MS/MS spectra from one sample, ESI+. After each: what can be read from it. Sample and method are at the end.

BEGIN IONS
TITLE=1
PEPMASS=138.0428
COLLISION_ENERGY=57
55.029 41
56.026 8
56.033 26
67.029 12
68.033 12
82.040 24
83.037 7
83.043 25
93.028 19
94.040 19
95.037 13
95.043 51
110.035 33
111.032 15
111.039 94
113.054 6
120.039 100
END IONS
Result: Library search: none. No confident formula. By mass alone: 110.035 C4H4N3O+, 94.040 C4H4N3+, 82.040 C3H4N3+, 67.029 C3H3N2+, 55.029 C2H3N2+. The spectrum may be mixed. Elutes at 298 s.

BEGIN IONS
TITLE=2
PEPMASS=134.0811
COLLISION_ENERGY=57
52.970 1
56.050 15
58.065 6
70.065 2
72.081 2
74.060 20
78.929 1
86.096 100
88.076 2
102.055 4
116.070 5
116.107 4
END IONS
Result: Composition C5H12NO3+; not identified further. Elutes at 300 s.

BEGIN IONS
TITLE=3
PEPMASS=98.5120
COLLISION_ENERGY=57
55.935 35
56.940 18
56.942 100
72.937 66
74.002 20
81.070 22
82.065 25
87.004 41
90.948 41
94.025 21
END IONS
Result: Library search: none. No confident formula. Elutes at 301 s.

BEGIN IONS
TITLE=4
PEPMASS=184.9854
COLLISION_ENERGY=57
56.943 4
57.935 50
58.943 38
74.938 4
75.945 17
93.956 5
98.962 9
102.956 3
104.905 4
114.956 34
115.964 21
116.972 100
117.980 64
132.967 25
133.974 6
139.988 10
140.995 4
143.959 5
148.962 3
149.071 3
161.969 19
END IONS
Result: Reads as inorganic or metal-containing ion. Confidence 0.80. Elutes at 302 s.

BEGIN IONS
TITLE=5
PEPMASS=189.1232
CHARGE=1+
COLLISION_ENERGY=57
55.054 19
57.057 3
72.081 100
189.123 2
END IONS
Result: Tentatively Val-L-Ala, CC(NC(=O)C(N)C(C)C)C(=O)O or a related isomer (C8H16N2O3, [M+H]+). Confidence 0.59. Elutes at 304 s.
Annotated peaks: 189.123 C8H17N2O3+ precursor; 72.081 C4H10N+; 55.054 C4H7+
Ranked candidates for C8H16N2O3 [M+H]+: Val-L-Ala, CC(NC(=O)C(N)C(C)C)C(=O)O, p=59%; none of these, p=41%

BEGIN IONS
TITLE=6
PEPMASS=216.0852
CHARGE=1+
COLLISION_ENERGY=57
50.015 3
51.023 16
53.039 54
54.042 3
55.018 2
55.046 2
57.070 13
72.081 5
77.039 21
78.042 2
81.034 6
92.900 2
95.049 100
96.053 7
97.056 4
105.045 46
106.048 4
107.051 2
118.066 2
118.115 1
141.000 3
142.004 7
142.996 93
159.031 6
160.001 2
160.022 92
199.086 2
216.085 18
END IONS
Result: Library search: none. No confident formula. Losses from the precursor: C4H8 to 160.022. By mass alone: 105.045 C6H5N2+, 95.049 C6H7O+, 81.034 C5H5O+, 77.039 C6H5+, 57.070 C4H9+, 53.039 C4H5+, 51.023 C4H3+. Elutes at 307 s.

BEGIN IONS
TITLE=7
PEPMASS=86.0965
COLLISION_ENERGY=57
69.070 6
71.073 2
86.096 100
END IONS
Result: Composition C5H12N+; not identified further. A better scan would help confirm this. Confidence 0.98. Elutes at 309 s.
Annotated peaks: 86.096 C5H12N+ precursor; 69.070 C5H9+ (loss of NH3)

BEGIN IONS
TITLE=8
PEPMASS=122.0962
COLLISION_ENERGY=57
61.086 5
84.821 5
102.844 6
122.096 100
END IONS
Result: Composition C8H12N+; not identified further. A better scan would help confirm this. Elutes at 310 s.

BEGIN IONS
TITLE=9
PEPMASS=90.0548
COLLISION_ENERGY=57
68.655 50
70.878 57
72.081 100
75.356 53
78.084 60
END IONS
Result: Ion formula probably C3H8NO2+. Much of the strong signal is not assigned to this ion. The spectrum may be mixed. Elutes at 310 s.

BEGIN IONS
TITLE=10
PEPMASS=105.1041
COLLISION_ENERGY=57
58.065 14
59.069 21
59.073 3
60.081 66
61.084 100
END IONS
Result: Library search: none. No confident formula. By mass alone: 60.081 C3H10N+, 58.065 C3H8N+. The spectrum may be mixed. Elutes at 310 s.

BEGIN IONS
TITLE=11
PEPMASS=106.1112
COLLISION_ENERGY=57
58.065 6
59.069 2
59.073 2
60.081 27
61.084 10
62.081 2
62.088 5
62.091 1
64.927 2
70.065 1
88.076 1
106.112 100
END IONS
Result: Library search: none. No confident formula. By mass alone: 60.081 C3H10N+. Elutes at 311 s.

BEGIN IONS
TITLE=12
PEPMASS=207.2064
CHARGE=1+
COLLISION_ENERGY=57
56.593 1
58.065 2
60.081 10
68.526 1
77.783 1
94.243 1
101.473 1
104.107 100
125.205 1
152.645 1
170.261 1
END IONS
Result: Ion formula probably C10H27N2O2+. Confidence 0.66. Elutes at 311 s.
Annotated peaks: 104.107 C5H14NO+; 60.081 C3H10N+

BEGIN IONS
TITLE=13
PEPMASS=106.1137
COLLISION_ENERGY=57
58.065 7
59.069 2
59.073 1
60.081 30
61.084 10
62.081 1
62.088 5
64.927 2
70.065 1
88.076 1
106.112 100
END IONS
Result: Likely Choline, C[N+](C)(C)CCO (C5H14NO, [M]+). Likely class: Organonitrogen compounds. What was isolated is the M+2 isotope of that ion. Confidence 0.87. Elutes at 311 s.

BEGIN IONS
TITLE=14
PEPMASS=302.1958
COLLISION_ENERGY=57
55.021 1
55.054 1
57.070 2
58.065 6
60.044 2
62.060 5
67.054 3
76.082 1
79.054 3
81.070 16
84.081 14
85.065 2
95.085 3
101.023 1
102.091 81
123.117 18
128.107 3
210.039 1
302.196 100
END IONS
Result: Tentatively CC1(C)CC(OC(=O)CCC(=O)O)CC(C)(C)N1CCO (C15H27NO5, [M+H]+). Confidence 0.63. Elutes at 312 s.
Annotated peaks: 302.196 C15H28NO5+ precursor; 123.117 C9H15+; 102.091 C5H12NO+; 84.081 C5H10N+; 81.070 C6H9+; 62.060 C2H8NO+; 58.065 C3H8N+
Ranked candidates for C15H27NO5 [M+H]+: CC1(C)CC(OC(=O)CCC(=O)O)CC(C)(C)N1CCO, p=63%; CC1(C)CC(O)CC(C)(C)N1CCOC(=O)CCC(=O)O, p=5%; CCON1C(C)(C)CC(OC(=O)CCC(=O)O)CC1(C)C, p=4%; CC(O)N1C(C)(C)CC(OC(=O)CCC(=O)O)CC1(C)C, p=3%; none of these, p=25%

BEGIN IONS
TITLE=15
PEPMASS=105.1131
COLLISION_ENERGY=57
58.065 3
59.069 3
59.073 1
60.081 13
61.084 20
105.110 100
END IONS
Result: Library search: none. No confident formula. By mass alone: 60.081 C3H10N+, 58.065 C3H8N+. Elutes at 312 s.

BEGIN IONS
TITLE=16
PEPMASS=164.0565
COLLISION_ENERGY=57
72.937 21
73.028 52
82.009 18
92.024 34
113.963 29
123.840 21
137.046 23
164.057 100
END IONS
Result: Ion formula probably C6H6N5O+. Elutes at 314 s.

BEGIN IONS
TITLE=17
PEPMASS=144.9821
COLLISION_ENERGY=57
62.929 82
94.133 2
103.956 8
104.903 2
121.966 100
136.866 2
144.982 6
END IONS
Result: Reads as inorganic or metal-containing ion. Confidence 0.80. Elutes at 317 s.

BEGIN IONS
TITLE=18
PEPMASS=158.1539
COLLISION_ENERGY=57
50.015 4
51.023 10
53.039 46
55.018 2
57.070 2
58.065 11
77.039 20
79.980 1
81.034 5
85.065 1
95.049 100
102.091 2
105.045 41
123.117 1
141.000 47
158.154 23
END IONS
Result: Ion formula probably C9H20NO+. This spectrum alone may not be enough to confirm it. Much of the strong signal is not assigned to this ion. The spectrum may be mixed. Elutes at 318 s.

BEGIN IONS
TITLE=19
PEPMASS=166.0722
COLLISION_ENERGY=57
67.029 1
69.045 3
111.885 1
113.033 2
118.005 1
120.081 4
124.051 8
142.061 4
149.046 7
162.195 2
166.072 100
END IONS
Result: Tentatively 7-MeG, Cn1cnc2nc(N)nc(O)c21 (C6H7N5O, [M+H]+). Likely class: Imidazopyrimidines. Confidence 0.65. Elutes at 326 s.
Annotated peaks: 166.072 C6H8N5O+ precursor; 149.046 C6H5N4O+ (loss of NH3); 124.051 C5H6N3O+ (loss of CH2N2); 69.045 C3H5N2+ (loss of C3H3N3O); 67.029 C3H3N2+ (loss of C3H5N3O)
Ranked candidates for C6H7N5O [M+H]+: 7-MeG, Cn1cnc2nc(N)nc(O)c21, p=65%; 9-Methylguanine, Cn1cnc2c(O)nc(N)nc21, p=6%; none of these, p=29%

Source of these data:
Sample origin: Homo sapiens
MS platform: Thermo Q Exactive HF hybrid Orbitrap
Material: A549 cells
Treatment: mock infection (DMEM only)
Time: 4 days
Strain: A549
This injection: genotype: Human
Data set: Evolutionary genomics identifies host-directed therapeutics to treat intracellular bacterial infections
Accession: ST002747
